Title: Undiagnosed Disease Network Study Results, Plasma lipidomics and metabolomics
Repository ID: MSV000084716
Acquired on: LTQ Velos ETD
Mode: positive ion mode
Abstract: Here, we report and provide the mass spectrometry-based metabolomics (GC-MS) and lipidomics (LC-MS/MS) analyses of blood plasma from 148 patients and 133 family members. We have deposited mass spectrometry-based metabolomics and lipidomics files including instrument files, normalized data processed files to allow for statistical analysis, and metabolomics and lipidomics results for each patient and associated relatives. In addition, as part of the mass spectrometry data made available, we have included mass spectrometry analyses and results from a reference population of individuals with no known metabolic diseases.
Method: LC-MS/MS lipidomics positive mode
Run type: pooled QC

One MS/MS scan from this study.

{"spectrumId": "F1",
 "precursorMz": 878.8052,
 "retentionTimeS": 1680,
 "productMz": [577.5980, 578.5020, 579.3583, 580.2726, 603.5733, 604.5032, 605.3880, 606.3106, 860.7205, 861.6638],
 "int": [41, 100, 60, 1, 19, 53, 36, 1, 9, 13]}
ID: Best ion formula, uncertain: C55H106NO6+. What was isolated is the M+2 isotope of that ion.
